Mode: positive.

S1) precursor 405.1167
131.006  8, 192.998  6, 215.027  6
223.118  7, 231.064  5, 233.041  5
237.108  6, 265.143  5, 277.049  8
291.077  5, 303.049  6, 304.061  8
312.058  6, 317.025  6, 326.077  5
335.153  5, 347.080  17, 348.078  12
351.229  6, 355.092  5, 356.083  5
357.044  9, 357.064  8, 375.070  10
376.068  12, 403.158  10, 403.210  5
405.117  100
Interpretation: Ion formula C20H21O9+; adduct and structure open. A better scan would help confirm this. Elutes at 359 s.

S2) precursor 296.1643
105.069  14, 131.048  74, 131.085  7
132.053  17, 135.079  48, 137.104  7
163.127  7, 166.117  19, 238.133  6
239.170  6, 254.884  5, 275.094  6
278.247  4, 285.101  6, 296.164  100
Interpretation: Best ion formula, uncertain: C19H22NO2+. A better scan would help confirm this. Elutes at 344 s.
Fragment ions: m/z 105.069 C8H9+ | m/z 131.048 C9H7O+ | m/z 131.085 C10H11+ | m/z 135.079 C9H11O+ | m/z 296.164 precursor

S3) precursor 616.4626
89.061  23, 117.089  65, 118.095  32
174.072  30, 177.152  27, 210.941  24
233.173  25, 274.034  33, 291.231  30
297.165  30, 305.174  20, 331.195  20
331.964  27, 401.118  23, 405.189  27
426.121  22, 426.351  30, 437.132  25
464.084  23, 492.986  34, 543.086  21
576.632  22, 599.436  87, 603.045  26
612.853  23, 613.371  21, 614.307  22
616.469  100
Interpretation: Neutral losses: NH3 to 599.436. By mass alone: 89.061 C4H9O2+. Elutes at 352 s.

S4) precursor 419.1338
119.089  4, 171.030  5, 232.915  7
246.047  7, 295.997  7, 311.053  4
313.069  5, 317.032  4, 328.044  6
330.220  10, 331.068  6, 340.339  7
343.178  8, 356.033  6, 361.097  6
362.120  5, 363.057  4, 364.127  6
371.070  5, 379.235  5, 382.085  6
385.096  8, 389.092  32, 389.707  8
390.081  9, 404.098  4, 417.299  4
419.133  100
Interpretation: Ion formula C21H23O9+; adduct and structure open. A better scan would help confirm this. Elutes at 347 s.

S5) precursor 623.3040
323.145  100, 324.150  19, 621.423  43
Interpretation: Best ion formula, uncertain: C30H48NaO12+. Elutes at 349 s.

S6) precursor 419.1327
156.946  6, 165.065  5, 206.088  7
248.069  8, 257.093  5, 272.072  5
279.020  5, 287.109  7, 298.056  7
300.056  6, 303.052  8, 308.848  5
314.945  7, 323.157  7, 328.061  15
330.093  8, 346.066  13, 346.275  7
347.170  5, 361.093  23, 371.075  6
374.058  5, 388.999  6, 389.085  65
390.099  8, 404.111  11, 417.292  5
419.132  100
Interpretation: Likely formula C21H22O9 ([M+H]+, ion C21H23O9+). Class: Flavonoids. Elutes at 345 s.
Fragment ions: m/z 257.093 C19H13O+ | m/z 287.109 C13H19O7+ | m/z 361.093 C18H17O8+ | m/z 371.075 C19H15O8+ | m/z 389.085 C19H17O9+ | m/z 419.132 precursor

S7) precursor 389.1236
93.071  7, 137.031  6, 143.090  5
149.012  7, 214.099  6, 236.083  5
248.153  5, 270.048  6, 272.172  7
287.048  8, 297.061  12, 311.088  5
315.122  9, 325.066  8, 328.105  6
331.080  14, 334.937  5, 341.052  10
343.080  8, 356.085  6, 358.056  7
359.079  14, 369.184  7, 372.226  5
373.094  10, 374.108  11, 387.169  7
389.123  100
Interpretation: Best ion formula, uncertain: C20H21O8+. Elutes at 356 s.

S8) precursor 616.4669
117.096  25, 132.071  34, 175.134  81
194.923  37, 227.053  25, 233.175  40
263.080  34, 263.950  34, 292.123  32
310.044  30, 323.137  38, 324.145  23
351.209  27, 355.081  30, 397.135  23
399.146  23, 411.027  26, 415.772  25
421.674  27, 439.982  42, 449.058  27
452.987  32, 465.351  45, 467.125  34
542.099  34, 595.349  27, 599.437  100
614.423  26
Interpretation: Best ion formula, uncertain: C30H66NO11+. A better scan would help confirm this. Much of the strong signal is not assigned to this ion. Elutes at 353 s.

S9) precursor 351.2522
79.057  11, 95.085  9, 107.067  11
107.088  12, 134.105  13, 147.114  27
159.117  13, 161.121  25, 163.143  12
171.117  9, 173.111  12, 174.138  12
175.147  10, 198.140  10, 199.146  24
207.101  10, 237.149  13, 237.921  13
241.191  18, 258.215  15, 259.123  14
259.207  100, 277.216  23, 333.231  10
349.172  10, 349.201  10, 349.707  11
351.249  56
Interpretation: Best ion formula, uncertain: C21H35O4+. Much of the strong signal is not assigned to this ion. Elutes at 371 s.

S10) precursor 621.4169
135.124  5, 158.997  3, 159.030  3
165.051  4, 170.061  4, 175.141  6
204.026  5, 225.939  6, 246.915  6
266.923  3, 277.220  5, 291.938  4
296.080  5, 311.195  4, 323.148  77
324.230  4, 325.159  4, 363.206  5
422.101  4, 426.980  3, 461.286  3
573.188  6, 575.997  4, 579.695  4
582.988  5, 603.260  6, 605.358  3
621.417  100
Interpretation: Best ion formula, uncertain: C30H62NaO11+. Another ion of the same compound would help confirm this. Elutes at 353 s.

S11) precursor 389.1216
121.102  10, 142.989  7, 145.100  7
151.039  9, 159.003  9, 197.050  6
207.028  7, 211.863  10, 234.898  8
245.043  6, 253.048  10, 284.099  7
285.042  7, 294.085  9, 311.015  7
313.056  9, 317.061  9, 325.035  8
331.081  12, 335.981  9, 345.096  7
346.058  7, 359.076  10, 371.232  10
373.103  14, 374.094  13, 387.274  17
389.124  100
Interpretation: Ion formula C20H21O8+; adduct and structure open. A better scan would help confirm this. Elutes at 355 s.

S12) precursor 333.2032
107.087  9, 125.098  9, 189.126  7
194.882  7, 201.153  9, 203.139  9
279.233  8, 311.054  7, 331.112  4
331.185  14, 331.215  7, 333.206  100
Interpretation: Best ion formula, uncertain: C20H29O4+. A better scan would help confirm this. Elutes at 360 s.

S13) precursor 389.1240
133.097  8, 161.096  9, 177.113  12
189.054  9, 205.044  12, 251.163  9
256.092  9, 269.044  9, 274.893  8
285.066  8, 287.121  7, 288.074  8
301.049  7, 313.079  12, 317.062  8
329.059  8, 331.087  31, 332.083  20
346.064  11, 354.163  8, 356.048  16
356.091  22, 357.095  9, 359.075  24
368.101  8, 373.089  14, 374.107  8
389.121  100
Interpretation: Ion formula C20H21O8+; adduct and structure open. A better scan would help confirm this. Elutes at 357 s.

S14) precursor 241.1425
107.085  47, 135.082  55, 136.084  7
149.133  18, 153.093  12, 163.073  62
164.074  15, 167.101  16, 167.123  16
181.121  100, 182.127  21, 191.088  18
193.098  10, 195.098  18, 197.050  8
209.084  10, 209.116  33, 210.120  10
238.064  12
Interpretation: Best ion formula, uncertain: C13H21O4+. A better scan would help confirm this. Much of the strong signal is not assigned to this ion. Elutes at 349 s.

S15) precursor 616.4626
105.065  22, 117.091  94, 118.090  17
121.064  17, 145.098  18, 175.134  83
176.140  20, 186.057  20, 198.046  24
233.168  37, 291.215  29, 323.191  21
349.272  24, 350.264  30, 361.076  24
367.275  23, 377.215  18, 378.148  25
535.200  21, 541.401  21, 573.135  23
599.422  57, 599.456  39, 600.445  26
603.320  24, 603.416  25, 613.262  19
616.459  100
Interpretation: Best ion formula, uncertain: C30H66NO11+. A better scan would help confirm this. Elutes at 350 s.

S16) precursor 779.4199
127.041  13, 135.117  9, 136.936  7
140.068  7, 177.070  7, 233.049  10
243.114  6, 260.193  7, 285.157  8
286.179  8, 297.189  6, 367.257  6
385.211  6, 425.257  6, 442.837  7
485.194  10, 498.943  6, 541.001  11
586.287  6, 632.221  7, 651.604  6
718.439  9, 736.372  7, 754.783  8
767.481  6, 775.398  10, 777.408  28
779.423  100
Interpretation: By mass alone: 135.117 C10H15+. Elutes at 360 s.

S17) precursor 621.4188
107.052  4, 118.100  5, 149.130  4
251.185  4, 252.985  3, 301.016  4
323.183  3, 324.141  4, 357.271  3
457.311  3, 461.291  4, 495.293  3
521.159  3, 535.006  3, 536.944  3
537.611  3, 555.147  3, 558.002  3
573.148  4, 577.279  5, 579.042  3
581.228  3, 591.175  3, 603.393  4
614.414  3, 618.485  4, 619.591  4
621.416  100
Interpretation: Best ion formula, uncertain: C30H62NaO11+. Another ion of the same compound would help confirm this. Elutes at 352 s.

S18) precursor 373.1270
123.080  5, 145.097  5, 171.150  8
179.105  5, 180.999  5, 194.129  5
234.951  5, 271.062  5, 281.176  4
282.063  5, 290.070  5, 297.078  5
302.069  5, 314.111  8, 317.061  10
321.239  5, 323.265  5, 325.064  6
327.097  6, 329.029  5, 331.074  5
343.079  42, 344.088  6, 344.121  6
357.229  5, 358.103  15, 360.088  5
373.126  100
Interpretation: Likely formula C20H20O7 ([M+H]+, ion C20H21O7+). Elutes at 346 s.

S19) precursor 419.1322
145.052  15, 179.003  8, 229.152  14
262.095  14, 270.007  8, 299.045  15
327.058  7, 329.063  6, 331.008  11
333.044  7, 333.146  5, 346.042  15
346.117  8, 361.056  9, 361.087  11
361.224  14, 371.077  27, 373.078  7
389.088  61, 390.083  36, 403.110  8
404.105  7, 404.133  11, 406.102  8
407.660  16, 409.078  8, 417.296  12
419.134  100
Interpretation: Ion formula C21H23O9+; adduct and structure open. A better scan would help confirm this. Elutes at 345 s.

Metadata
Organism: Citrus sinensis
Instrument: maXis 4G
Material: leaf
Extract: ethanol (100%)
Study: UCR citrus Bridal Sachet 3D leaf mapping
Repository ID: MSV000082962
